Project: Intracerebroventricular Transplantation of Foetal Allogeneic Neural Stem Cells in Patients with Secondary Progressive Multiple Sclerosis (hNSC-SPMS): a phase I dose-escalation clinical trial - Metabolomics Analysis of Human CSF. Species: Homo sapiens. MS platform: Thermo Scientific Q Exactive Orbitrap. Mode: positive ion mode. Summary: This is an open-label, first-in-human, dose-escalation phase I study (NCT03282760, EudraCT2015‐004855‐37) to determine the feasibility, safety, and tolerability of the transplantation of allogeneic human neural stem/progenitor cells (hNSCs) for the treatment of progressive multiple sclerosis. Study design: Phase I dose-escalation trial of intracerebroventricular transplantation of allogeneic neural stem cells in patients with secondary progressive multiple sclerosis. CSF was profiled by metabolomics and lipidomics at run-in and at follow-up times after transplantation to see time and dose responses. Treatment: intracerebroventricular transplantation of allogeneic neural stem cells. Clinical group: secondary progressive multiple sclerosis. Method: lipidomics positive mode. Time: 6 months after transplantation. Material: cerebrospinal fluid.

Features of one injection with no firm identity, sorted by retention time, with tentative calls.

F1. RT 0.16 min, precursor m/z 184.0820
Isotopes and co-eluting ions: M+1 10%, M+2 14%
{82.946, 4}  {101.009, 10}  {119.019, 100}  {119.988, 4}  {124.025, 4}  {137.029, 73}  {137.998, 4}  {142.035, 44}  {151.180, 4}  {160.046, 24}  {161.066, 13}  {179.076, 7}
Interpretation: Probably not a sample metabolite as such: magnesium adduct ion, MgC7H14NO3+.

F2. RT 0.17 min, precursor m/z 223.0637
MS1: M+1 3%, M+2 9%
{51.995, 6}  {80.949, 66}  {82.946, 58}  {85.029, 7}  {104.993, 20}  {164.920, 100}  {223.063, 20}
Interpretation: Reads as inorganic or metal-containing ion.

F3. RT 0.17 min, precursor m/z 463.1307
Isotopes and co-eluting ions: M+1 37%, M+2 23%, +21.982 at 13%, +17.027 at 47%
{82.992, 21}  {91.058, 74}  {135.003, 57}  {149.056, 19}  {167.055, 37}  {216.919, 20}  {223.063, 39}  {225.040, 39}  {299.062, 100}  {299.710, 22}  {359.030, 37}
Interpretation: Ion formula probably C23H22F3N2O3S+. This scan alone may not settle the call.
Peak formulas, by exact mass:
  91.058 C4H11S+
  135.003 C3H4FN2OS+
  225.040 C8H11F2O3S+
  359.030 C17H9F2N2O3S+

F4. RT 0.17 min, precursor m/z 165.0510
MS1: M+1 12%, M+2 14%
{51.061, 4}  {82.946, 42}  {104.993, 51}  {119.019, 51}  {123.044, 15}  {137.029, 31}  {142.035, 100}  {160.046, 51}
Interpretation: Probably not a sample metabolite as such: magnesium adduct ion, MgC6H9N2O2+.

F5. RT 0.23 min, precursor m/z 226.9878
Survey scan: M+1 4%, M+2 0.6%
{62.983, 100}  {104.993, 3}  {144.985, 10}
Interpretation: Probably not a sample metabolite as such: salt cluster ion, C4H7O5Na4+.

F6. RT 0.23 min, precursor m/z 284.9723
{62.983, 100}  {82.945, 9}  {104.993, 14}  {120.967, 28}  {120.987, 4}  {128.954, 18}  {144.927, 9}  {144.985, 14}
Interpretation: Reads as inorganic or metal-containing ion. The spectrum may be mixed.

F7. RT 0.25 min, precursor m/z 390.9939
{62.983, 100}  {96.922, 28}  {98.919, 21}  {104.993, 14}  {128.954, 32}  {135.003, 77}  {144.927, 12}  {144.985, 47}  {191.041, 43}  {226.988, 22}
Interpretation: Reads as inorganic or metal-containing ion. The spectrum may be mixed.

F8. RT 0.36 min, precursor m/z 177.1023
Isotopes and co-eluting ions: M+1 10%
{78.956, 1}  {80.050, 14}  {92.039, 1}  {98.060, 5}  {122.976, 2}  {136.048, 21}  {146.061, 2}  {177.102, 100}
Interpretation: [M+H]+ of C10H12N2O: cotinine, CN1C(=O)CCC1c1cccnc1.

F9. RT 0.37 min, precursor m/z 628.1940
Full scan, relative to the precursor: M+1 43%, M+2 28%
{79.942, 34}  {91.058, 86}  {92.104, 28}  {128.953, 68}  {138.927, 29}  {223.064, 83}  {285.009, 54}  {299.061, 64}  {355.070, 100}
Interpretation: Reads as siloxane background ion.

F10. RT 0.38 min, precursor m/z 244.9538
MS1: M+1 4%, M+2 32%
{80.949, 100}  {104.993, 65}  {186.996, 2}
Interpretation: Reads as inorganic or metal-containing ion.

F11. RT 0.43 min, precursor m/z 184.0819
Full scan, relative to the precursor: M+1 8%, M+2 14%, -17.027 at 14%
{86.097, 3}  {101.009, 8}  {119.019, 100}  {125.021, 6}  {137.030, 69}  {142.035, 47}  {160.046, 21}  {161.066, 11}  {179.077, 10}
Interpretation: Probably not a sample metabolite as such: magnesium adduct ion, MgC7H14NO3+.

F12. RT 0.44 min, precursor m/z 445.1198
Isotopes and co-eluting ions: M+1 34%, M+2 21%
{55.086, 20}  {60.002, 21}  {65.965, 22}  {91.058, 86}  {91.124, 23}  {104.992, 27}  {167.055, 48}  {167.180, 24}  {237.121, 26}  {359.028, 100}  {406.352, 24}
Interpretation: Ion formula probably C20H26KN2O5S+.

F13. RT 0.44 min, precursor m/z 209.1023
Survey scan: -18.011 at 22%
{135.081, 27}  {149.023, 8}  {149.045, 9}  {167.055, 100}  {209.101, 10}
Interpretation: Ion formula probably C8H17O6+.
Peak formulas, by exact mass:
  149.045 C5H9O5+
  167.055 C5H11O6+
  209.101 C8H17O6+ (precursor)
Possible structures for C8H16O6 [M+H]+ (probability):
  propan-2-yl (2S,3R,4R)-2,3,4,5-tetrahydroxypentanoate, CC(C)OC(=O)C(O)C(O)C(O)CO: 0.19
  other: 0.81

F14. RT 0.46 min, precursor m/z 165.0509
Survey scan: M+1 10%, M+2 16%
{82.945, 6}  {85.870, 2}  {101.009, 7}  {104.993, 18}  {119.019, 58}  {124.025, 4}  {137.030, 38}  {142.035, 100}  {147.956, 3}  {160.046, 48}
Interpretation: Probably not a sample metabolite as such: magnesium adduct ion, MgC6H9N2O2+.

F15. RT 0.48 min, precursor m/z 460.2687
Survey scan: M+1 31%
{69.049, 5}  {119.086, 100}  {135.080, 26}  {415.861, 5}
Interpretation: Ion formula probably C26H38NO6+. This scan alone may not settle the call.
Peak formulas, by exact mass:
  119.086 C9H11+
  135.080 C9H11O+

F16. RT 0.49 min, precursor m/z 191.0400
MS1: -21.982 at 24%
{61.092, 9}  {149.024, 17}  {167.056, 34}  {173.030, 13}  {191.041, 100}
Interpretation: Reads as siloxane background ion.

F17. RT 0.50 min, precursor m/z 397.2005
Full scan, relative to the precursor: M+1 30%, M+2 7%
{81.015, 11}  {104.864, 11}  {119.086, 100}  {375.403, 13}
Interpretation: Ion formula probably C24H29O5+.
Peak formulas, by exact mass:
  119.086 C9H11+

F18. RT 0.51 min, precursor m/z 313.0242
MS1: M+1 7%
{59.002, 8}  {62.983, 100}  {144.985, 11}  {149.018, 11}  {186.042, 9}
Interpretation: Reads as inorganic or metal-containing ion.

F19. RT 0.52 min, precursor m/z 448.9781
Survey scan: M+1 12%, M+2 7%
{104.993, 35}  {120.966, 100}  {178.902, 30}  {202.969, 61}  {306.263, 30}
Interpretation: Reads as inorganic or metal-containing ion.

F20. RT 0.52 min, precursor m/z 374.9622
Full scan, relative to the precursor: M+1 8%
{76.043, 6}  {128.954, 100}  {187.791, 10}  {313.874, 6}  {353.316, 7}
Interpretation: Reads as inorganic or metal-containing ion.

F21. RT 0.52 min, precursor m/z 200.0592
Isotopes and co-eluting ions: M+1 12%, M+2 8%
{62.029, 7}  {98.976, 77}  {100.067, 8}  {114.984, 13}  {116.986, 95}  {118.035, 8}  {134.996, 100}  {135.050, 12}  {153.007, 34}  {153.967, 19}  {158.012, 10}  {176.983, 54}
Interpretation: Probably not a sample metabolite as such: calcium adduct ion, CaC8H13N2Na+.

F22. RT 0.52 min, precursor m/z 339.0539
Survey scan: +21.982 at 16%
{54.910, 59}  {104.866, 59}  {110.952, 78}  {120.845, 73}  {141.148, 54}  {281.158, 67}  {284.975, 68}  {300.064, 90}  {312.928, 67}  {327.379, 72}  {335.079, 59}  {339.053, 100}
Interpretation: Reads as inorganic or metal-containing ion. This scan alone may not settle the call.

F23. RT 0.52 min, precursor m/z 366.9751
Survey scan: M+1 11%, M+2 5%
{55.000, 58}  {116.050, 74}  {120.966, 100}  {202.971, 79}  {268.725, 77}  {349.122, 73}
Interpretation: Reads as inorganic or metal-containing ion. This scan alone may not settle the call.

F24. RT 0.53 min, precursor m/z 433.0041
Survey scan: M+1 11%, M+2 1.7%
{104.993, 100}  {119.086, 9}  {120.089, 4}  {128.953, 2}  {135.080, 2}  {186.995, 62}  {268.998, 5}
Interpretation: Probably not a sample metabolite as such: salt cluster ion, C10H15O10Na6+.

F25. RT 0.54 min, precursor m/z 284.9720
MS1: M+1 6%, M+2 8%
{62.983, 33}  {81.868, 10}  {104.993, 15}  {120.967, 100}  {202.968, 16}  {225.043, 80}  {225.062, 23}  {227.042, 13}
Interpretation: Probably not a sample metabolite as such: salt cluster ion, C4H9O8PNa3+.
